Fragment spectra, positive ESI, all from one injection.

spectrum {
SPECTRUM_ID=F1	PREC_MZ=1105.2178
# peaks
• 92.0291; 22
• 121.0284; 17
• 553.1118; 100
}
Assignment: The ion is C62H41O20+. Some main peaks are unassigned, so the spectrum may be mixed.

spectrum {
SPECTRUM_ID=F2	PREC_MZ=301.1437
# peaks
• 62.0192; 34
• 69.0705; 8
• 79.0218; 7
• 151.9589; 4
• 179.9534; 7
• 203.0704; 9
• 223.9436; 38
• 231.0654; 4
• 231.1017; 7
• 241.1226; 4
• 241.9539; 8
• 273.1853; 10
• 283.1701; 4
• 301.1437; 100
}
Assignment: Ion formula probably C18H21O4+. May be an in-source fragment.

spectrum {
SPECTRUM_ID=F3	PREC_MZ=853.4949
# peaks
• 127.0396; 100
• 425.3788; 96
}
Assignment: The ion is C45H73O15+. Class: Prenol lipids. This scan alone may not settle the call. Estimated probability 0.96.
Assigned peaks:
- m/z 127.0396 C6H7O3+
- m/z 425.3788 C30H49O+

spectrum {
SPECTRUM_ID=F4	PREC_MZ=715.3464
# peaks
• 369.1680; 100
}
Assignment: [2M+Na]+ of C20H26O5; a weak lead is Brevilin a, CC=C(C)C(=O)OC1C2C(CC(C)C3C=CC(=O)C31C)OC(=O)C2C or something close to it. Class: Prenol lipids. This ion alone may not settle the call. Estimated probability 0.65.
Assigned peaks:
- m/z 369.1680 C20H26NaO5+

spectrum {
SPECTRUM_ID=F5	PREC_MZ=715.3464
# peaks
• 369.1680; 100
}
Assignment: [2M+Na]+ of C20H26O5; a weak lead is Brevilin a, CC=C(C)C(=O)OC1C2C(CC(C)C3C=CC(=O)C31C)OC(=O)C2C or something close to it. Class: Prenol lipids. This ion alone may not settle the call. Estimated probability 0.65.
Assigned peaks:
- m/z 369.1680 C20H26NaO5+

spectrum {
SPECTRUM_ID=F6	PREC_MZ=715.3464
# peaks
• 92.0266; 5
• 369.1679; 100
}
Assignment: [2M+Na]+ of C20H26O5; a weak lead is Brevilin a, CC=C(C)C(=O)OC1C2C(CC(C)C3C=CC(=O)C31C)OC(=O)C2C or something close to it. This ion alone may not settle the call. Estimated probability 0.61.
Assigned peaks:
- m/z 369.1679 C20H26NaO5+

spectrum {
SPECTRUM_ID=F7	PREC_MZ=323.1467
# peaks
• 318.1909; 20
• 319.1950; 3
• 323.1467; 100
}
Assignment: Ion formula probably C15H24NaO6+. This scan alone may not settle the call.

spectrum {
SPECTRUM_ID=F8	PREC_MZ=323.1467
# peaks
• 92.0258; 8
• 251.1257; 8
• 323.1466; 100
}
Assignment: Ion formula probably C15H24NaO6+. Estimated probability 0.67.
Chance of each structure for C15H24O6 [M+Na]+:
- 2-[2-(2-prop-2-enoyloxypropoxy)propoxy]propyl prop-2-enoate, C=CC(=O)OCC(C)OCC(C)OCC(C)OC(=O)C=C (18%)
- C=CC(=O)OC(C)COCC(C)OCC(C)OC(=O)C=C (11%)
- 3-[3-(3-prop-2-enoyloxypropoxy)propoxy]propyl prop-2-enoate, C=CC(=O)OCCCOCCCOCCCOC(=O)C=C (4%)
- none of these (67%)
Assigned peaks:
- m/z 92.0258 C6H4O+•
- m/z 251.1257 C12H20NaO4+ (loss of C3H4O2)
- m/z 323.1466 C15H24NaO6+ precursor

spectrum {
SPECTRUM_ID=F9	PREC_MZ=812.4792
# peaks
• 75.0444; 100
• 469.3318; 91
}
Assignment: Ion C42H70NO14+, likely [M+NH4]+ of C42H66O14; structure open. Class: Prenol lipids. This scan alone may not settle the call. Estimated probability 0.89.
Chance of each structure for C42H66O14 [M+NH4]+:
- CC1CCC2(C(=O)OC3OC(CO)C(O)C(O)C3O)CCC3(C(=O)O)C(=CCC4C5(C)CCC(OC6OC(C)C(O)C(O)C6O)C(C)(C)C5CCC43C)C2C1C (5%)
- CC1OC(OC2CCC3(C)C(CCC4(C)C3CC=C3C5CC(C)(C)CCC5(C(=O)OC5OC(CO)C(O)C(O)C5O)CCC34C(=O)O)C2(C)C)C(O)C(O)C1O (3%)
- CC1OC(OC2C(CO)OC(OC3CCC4(C)C(CCC5(C)C4CC=C4C6CC(C)(C(=O)O)CCC6(C(=O)O)CCC45C)C3(C)C)C(O)C2O)C(O)C(O)C1O (3%)
- none of these (89%)
Assigned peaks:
- m/z 75.0444 C3H7O2+
- m/z 469.3318 C30H45O4+

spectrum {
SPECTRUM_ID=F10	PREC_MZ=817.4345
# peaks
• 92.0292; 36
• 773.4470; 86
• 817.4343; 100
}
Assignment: The ion is C42H66NaO14+. Class: Prenol lipids. Estimated probability 0.99.
Chance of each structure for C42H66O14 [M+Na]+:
- CC1CCC2(C(=O)O)CCC3(C(=O)O)C(=CCC4C5(C)CCC(OC6OC(C)C(OC7OC(CO)C(O)C(O)C7O)C(O)C6O)C(C)(C)C5CCC43C)C2C1C (13%)
- none of these (87%)
Assigned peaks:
- m/z 773.4470 C41H66NaO12+ (loss of CO2)
- m/z 817.4343 C42H66NaO14+ precursor

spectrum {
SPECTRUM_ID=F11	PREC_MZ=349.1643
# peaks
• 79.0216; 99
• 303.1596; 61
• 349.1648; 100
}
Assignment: Ion formula probably C19H25O6+. This scan alone may not settle the call.

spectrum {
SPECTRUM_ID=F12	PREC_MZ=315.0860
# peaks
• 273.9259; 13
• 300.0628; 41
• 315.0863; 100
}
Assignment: Ion C17H15O6+, likely [M+H]+ of C17H14O6; structure open. Class: Flavonoids. Estimated probability 0.75.
Chance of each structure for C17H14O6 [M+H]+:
- Pectolinarigenin, COc1ccc(-c2cc(=O)c3c(O)c(OC)c(O)cc3o2)cc1 (15%)
- Ermanin, COc1ccc(-c2oc3cc(O)cc(O)c3c(=O)c2OC)cc1 (12%)
- Pilloin, COc1cc(O)c2c(=O)cc(-c3ccc(OC)c(O)c3)oc2c1 (8%)
- Velutin, COc1cc(O)c2c(=O)cc(-c3ccc(O)c(OC)c3)oc2c1 (6%)
- none of these (59%)
Assigned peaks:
- m/z 300.0628 C16H12O6+•
- m/z 315.0863 C17H15O6+ precursor

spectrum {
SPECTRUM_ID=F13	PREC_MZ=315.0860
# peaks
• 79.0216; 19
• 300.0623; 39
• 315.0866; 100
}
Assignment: The ion is C17H15O6+. Class: Flavonoids. This scan alone may not settle the call. Estimated probability 0.97.
Chance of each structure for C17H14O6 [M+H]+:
- Pectolinarigenin, COc1ccc(-c2cc(=O)c3c(O)c(OC)c(O)cc3o2)cc1 (13%)
- Ermanin, COc1ccc(-c2oc3cc(O)cc(O)c3c(=O)c2OC)cc1 (11%)
- Pilloin, COc1cc(O)c2c(=O)cc(-c3ccc(OC)c(O)c3)oc2c1 (7%)
- Velutin, COc1cc(O)c2c(=O)cc(-c3ccc(O)c(OC)c3)oc2c1 (5%)
- none of these (64%)
Assigned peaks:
- m/z 300.0623 C16H12O6+•
- m/z 315.0866 C17H15O6+ precursor

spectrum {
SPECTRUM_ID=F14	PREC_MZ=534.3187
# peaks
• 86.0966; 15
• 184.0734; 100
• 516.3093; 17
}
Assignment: Likely the lipid PC 18:2 (C26H48NO8P, [M+H]+). Estimated probability 0.82.
Assigned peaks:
- m/z 86.0966 C5H12N+
- m/z 184.0734 C5H15NO4P+
- m/z 516.3093 C26H47NO7P+ (loss of H2O)

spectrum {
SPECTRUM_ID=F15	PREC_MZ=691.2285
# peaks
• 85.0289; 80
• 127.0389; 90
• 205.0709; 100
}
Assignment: Ion formula probably C26H43O21+. Class: Organooxygen compounds. Estimated probability 0.89.
Assigned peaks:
- m/z 85.0289 C4H5O2+
- m/z 127.0389 C6H7O3+
- m/z 205.0709 C8H13O6+

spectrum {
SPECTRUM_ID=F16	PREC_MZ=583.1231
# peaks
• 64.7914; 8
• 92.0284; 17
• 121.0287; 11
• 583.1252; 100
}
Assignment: Ion formula probably C32H23O11+. This scan alone may not settle the call.

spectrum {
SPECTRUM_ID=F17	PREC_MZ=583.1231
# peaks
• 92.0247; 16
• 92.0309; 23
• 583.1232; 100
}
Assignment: Ion formula probably C32H23O11+. This scan alone may not settle the call.

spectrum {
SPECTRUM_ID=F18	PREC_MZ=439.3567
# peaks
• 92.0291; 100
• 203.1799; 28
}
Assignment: The ion is C30H47O2+. This scan alone may not settle the call. Some main peaks are unassigned, so the spectrum may be mixed.

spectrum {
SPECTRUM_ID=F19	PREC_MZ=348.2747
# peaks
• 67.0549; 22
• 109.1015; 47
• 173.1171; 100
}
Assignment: The ion is C18H38NO5+. Estimated probability 1.00.
Assigned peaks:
- m/z 67.0549 C5H7+
- m/z 109.1015 C8H13+
- m/z 173.1171 C9H17O3+

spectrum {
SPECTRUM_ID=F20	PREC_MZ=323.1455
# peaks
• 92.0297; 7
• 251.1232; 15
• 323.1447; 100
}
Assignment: Ion formula probably C15H24NaO6+. This scan alone may not settle the call.

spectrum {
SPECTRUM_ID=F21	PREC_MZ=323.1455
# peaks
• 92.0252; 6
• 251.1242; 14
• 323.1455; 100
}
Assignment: Ion formula probably C15H24NaO6+.

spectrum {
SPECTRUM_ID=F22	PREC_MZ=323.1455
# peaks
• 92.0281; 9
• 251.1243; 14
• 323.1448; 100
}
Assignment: Ion formula probably C15H24NaO6+.

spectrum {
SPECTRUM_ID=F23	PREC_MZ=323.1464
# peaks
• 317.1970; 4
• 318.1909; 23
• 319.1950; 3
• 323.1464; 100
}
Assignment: Ion formula probably C15H24NaO6+. This scan alone may not settle the call.

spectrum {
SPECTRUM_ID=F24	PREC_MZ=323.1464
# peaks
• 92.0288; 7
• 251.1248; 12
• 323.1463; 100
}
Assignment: Ion formula probably C15H24NaO6+. Estimated probability 0.67.
Chance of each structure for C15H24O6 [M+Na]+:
- 2-[2-(2-prop-2-enoyloxypropoxy)propoxy]propyl prop-2-enoate, C=CC(=O)OCC(C)OCC(C)OCC(C)OC(=O)C=C (18%)
- C=CC(=O)OC(C)COCC(C)OCC(C)OC(=O)C=C (11%)
- 3-[3-(3-prop-2-enoyloxypropoxy)propoxy]propyl prop-2-enoate, C=CC(=O)OCCCOCCCOCCCOC(=O)C=C (4%)
- none of these (67%)
Assigned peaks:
- m/z 251.1248 C12H20NaO4+ (loss of C3H4O2)
- m/z 323.1463 C15H24NaO6+ precursor

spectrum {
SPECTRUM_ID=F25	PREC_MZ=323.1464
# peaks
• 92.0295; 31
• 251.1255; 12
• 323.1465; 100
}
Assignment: Ion formula probably C15H24NaO6+.

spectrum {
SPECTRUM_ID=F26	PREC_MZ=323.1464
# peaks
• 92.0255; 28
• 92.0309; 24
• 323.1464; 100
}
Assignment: Ion formula probably C15H24NaO6+. This scan alone may not settle the call. Estimated probability 0.84.
Chance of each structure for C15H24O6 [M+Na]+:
- 2-[2-(2-prop-2-enoyloxypropoxy)propoxy]propyl prop-2-enoate, C=CC(=O)OCC(C)OCC(C)OCC(C)OC(=O)C=C (10%)
- C=CC(=O)OC(C)COCC(C)OCC(C)OC(=O)C=C (4%)
- none of these (86%)
Assigned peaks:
- m/z 92.0255 C6H4O+•
- m/z 323.1464 C15H24NaO6+ precursor

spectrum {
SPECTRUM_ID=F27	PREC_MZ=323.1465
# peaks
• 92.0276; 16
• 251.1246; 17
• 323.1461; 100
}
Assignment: Ion formula probably C15H24NaO6+. Estimated probability 0.67.
Chance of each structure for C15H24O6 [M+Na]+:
- 2-[2-(2-prop-2-enoyloxypropoxy)propoxy]propyl prop-2-enoate, C=CC(=O)OCC(C)OCC(C)OCC(C)OC(=O)C=C (18%)
- C=CC(=O)OC(C)COCC(C)OCC(C)OC(=O)C=C (11%)
- 3-[3-(3-prop-2-enoyloxypropoxy)propoxy]propyl prop-2-enoate, C=CC(=O)OCCCOCCCOCCCOC(=O)C=C (4%)
- none of these (67%)
Assigned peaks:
- m/z 251.1246 C12H20NaO4+ (loss of C3H4O2)
- m/z 323.1461 C15H24NaO6+ precursor

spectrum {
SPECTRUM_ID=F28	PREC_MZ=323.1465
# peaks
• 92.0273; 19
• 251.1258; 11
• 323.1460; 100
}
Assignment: Ion formula probably C15H24NaO6+.

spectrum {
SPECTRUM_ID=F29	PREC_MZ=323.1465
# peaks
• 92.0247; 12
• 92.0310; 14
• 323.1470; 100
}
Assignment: Ion formula probably C15H24NaO6+. This scan alone may not settle the call.
